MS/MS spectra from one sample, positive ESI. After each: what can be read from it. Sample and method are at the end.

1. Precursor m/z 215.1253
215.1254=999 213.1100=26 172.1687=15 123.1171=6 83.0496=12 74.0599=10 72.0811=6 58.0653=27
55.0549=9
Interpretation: By mass alone: 72.0811 C4H10N+, 58.0653 C3H8N+. Eluted at 931 s.

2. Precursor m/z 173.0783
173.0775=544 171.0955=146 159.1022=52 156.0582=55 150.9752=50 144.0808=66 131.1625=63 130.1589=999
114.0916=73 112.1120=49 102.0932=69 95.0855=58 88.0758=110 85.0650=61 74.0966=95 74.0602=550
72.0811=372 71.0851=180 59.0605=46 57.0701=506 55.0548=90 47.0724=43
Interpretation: By mass alone: 71.0851 C5H11+, 57.0701 C4H9+. Eluted at 915 s.

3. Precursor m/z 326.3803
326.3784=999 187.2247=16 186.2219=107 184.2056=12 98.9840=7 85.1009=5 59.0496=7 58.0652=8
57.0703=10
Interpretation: By mass alone: 59.0496 C3H7O+, 58.0652 C3H8N+, 57.0703 C4H9+. Eluted at 912 s.

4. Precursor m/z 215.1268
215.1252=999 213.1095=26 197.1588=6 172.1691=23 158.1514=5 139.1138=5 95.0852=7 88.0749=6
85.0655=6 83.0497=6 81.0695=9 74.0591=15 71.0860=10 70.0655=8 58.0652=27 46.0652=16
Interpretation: By mass alone: 95.0852 C7H11+, 85.0655 C5H9O+, 81.0695 C6H9+, 71.0860 C5H11+, 70.0655 C4H8N+, 58.0652 C3H8N+, 46.0652 C2H8N+. Often a marker: 70.0655 (proline immonium); isomers are possible. Eluted at 860 s.

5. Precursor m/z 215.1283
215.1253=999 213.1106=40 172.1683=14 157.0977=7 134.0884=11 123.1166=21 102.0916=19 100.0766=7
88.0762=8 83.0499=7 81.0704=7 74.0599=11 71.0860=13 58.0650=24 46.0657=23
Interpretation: By mass alone: 123.1166 C9H15+, 83.0499 C5H7O+, 81.0704 C6H9+, 71.0860 C5H11+, 58.0650 C3H8N+, 46.0657 C2H8N+. Eluted at 837 s.

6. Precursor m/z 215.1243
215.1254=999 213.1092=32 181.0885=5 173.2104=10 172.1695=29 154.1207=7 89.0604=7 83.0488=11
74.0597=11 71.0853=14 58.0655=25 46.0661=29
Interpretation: By mass alone: 89.0604 C4H9O2+, 71.0853 C5H11+, 46.0661 C2H8N+. Often a marker: 89.0604 (polyethylene glycol unit); isomers are possible. Eluted at 863 s.

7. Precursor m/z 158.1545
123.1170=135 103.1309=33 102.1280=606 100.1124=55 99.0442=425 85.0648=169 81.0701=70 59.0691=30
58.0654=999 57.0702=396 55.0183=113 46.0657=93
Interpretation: Tentative composition C9H20NO+. This scan alone may not settle the call. Confidence 0.69. Eluted at 865 s.
Assigned peaks: 123.1170 = C9H15+ (H2O + NH3 lost); 102.1280 = C6H16N+ (C3H4O lost); 100.1124 = C6H14N+ (C3H6O lost); 85.0648 = C5H9O+ (C4H11N lost); 81.0701 = C6H9+ (C3H11NO lost); 58.0654 = C3H8N+; 57.0702 = C4H9+; 55.0183 = C3H3O+; 46.0657 = C2H8N+
Candidates for C9H19NO [M+H]+, with the chance of each: 41% 2,2,6,6-Tetramethyl-4-piperidinol, CC1(C)CC(O)CC(C)(C)N1; 59% not listed

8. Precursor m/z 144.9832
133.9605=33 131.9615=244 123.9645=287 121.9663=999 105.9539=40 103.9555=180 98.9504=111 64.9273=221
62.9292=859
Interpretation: Reads as inorganic or metal-containing ion. Confidence 0.80. Eluted at 878 s.

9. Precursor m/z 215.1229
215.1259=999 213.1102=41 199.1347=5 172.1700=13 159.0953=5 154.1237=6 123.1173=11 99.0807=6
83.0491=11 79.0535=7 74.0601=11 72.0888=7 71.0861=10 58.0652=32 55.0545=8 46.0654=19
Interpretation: By mass alone: 154.1237 C9H16NO+, 123.1173 C9H15+, 74.0601 C3H8NO+, 71.0861 C5H11+, 58.0652 C3H8N+, 55.0545 C4H7+, 46.0654 C2H8N+. Eluted at 884 s.

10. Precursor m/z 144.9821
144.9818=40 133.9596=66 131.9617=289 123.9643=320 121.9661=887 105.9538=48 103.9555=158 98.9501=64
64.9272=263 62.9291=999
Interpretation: Reads as inorganic or metal-containing ion. Confidence 0.80. Eluted at 930 s.

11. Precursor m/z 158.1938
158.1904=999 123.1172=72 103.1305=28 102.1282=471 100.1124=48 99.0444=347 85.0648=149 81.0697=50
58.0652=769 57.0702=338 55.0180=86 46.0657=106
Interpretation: No annotation. Eluted at 838 s.

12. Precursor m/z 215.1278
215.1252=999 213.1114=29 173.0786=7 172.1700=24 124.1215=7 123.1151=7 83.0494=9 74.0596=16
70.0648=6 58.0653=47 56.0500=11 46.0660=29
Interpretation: By mass alone: 70.0648 C4H8N+, 58.0653 C3H8N+, 56.0500 C3H6N+, 46.0660 C2H8N+. Eluted at 924 s.

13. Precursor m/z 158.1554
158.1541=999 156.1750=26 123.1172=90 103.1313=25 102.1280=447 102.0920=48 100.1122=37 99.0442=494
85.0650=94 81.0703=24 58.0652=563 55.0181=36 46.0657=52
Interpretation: By mass alone: 102.1280 C6H16N+, 102.0920 C5H12NO+, 100.1122 C6H14N+, 58.0652 C3H8N+, 46.0657 C2H8N+. Eluted at 819 s.

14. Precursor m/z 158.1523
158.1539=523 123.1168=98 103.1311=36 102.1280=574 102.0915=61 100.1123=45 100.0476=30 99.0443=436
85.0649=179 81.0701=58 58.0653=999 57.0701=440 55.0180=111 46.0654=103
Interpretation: Tentative composition C9H20NO+. Confidence 0.89. Eluted at 864 s.
Assigned peaks: 158.1539 = C9H20NO+ precursor; 123.1168 = C9H15+ (H2O + NH3 lost); 102.1280 = C6H16N+ (C3H4O lost); 102.0915 = C5H12NO+ (C4H8 lost); 100.1123 = C6H14N+ (C3H6O lost); 85.0649 = C5H9O+ (C4H11N lost); 81.0701 = C6H9+ (C3H11NO lost); 58.0653 = C3H8N+; 57.0701 = C4H9+; 55.0180 = C3H3O+; 46.0654 = C2H8N+

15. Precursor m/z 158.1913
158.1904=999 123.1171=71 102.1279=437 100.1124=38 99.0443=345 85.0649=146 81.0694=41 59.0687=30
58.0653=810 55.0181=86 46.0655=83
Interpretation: C10H24N+; most likely C10H23N as [M+H]+. No structure assigned. Class: Organonitrogen compounds. Confidence 0.85. Eluted at 855 s.
Assigned peaks: 158.1904 = C10H24N+ precursor; 102.1279 = C6H16N+ (C4H8 lost); 100.1124 = C6H14N+ (C4H10 lost); 58.0653 = C3H8N+; 46.0655 = C2H8N+
Candidates, with the chance of each: 12% Decylamine, CCCCCCCCCCN as [M+H]+; 4% N,N-dimethyloctan-1-amine, CCCCCCCCN(C)C as [M+H]+; 3% dibutyl(dimethyl)azanium, CCCC[N+](C)(C)CCCC as [M]+; 81% not listed

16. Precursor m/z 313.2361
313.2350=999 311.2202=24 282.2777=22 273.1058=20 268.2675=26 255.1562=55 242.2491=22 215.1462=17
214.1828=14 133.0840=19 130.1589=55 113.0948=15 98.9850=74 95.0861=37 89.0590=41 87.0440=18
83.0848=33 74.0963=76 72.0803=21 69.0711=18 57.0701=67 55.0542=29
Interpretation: Tentative composition C18H33O4+. Eluted at 848 s.

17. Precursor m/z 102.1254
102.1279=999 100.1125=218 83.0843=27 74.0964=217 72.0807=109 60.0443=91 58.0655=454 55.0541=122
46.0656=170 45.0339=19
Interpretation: C6H16N+; most likely C6H15N as [M+H]+. No structure assigned. Class: Organonitrogen compounds. Confidence 0.89. Eluted at 905 s.
Assigned peaks: 102.1279 = C6H16N+ precursor; 74.0964 = C4H12N+ (C2H4 lost); 72.0807 = C4H10N+ (C2H6 lost); 58.0655 = C3H8N+ (C3H8 lost); 55.0541 = C4H7+ (C2H9N lost); 46.0656 = C2H8N+ (C4H8 lost)
Candidates for C6H15N [M+H]+, with the chance of each: 27% Triethylamine, CCN(CC)CC; 12% hexylamine, CCCCCCN; 61% not listed

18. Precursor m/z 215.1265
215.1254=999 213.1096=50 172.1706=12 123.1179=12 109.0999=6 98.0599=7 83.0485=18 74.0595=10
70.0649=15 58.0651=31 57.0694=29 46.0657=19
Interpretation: By mass alone: 70.0649 C4H8N+, 58.0651 C3H8N+, 57.0694 C4H9+, 46.0657 C2H8N+. Often a marker: 70.0649 (proline immonium); isomers are possible. Eluted at 889 s.

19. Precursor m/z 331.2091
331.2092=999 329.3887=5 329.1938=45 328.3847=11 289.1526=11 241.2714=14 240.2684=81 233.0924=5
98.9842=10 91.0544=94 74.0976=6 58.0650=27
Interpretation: By mass alone: 91.0544 C7H7+, 74.0976 C4H12N+, 58.0650 C3H8N+. Often a marker: 91.0544 (benzyl or tropylium); isomers are possible. Eluted at 933 s.

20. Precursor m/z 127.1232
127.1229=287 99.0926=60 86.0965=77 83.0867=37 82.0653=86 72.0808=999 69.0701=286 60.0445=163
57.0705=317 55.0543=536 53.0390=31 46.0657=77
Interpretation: C7H15N2+; most likely C7H14N2 as [M+H]+. No structure assigned. Confidence 0.89. Eluted at 890 s.
Assigned peaks: 127.1229 = C7H15N2+ precursor; 99.0926 = C5H11N2+ (C2H4 lost); 86.0965 = C5H12N+ (C2H3N lost); 82.0653 = C5H8N+ (C2H7N lost); 72.0808 = C4H10N+ (C3H5N lost); 69.0701 = C5H9+ (C2H6N2 lost); 57.0705 = C4H9+ (C3H6N2 lost); 55.0543 = C4H7+ (C3H8N2 lost); 46.0657 = C2H8N+ (C5H7N lost)

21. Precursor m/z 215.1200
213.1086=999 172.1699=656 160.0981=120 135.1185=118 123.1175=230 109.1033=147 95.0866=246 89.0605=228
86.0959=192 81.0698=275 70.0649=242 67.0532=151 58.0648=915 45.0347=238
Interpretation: By mass alone: 123.1175 C9H15+, 95.0866 C7H11+, 86.0959 C5H12N+, 81.0698 C6H9+, 70.0649 C4H8N+, 58.0648 C3H8N+, 45.0347 C2H5O+. Often a marker: 86.0959 (leucine or isoleucine immonium), 70.0649 (proline immonium); isomers are possible. Eluted at 792 s.

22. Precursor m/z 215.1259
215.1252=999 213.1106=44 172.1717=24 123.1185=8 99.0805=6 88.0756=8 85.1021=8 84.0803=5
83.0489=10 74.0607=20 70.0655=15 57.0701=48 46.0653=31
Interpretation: By mass alone: 85.1021 C6H13+, 84.0803 C5H10N+, 70.0655 C4H8N+, 57.0701 C4H9+, 46.0653 C2H8N+. Often a marker: 70.0655 (proline immonium); isomers are possible. Eluted at 814 s.

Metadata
Species: Taonia atomaria
Instrument: LCMS-qTOF
Preparation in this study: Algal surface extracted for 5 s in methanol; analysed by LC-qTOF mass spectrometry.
Study design: Surface metabolites of the brown alga Taonia atomaria were extracted by a brief methanol dip as part of the EMBRC-France EMPREINTES project.
Material: algal surface extract
Extract: methanol, 5 s surface dip
Data set: Taonia atomaria EMPREINTES project
